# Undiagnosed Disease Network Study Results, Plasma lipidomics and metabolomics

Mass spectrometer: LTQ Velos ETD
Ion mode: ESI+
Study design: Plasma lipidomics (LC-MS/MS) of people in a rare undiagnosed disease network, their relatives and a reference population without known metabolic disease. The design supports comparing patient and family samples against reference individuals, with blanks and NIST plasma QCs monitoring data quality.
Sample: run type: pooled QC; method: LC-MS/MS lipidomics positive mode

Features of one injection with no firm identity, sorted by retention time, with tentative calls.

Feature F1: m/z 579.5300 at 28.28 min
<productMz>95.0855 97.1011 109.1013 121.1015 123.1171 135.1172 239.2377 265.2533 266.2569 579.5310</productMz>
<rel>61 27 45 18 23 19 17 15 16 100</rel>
By mass alone: 135.1172 C10H15+, 123.1171 C9H15+, 121.1015 C9H13+, 109.1013 C8H13+, 97.1011 C7H13+, 95.0855 C7H11+.

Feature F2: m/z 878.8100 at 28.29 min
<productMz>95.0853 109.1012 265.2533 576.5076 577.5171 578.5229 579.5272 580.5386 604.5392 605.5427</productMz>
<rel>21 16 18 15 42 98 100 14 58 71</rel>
Tentative composition C55H106NO6+. The selected precursor is its M+2 isotope peak.

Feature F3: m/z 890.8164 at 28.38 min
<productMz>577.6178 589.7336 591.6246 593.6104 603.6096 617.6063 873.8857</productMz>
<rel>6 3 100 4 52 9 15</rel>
The ion is C56H108NO6+. A better scan would help confirm this.

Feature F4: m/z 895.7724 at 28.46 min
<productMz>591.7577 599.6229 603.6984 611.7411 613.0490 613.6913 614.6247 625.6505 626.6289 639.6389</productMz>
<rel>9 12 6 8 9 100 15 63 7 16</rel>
The ion is C56H104NaO6+. A better scan would help confirm this.

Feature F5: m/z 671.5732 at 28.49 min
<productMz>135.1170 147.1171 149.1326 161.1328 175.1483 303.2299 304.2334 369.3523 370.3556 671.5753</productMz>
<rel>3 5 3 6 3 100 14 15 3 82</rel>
Tentatively the lipid CE 18:2 (C45H76O2, [M+Na]+). (p = 0.57)

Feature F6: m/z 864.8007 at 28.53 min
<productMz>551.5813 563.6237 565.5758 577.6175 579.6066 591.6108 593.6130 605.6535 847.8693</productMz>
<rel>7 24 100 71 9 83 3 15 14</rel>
The ion is C54H106NO6+. Likely class: Glycerolipids. A better scan would help confirm this. (p = 0.97)

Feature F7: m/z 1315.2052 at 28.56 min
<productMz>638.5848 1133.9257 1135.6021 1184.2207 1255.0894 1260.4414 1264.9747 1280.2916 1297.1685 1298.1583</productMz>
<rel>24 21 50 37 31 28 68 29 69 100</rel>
Tentative composition C90H156NO4+. Another ion of the same compound would help confirm this.

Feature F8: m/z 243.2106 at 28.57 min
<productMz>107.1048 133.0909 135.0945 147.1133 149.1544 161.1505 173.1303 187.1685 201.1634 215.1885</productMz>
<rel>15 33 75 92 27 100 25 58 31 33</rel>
The ion is C18H27+. A better scan would help confirm this. Much of the strong signal is not assigned to this ion.
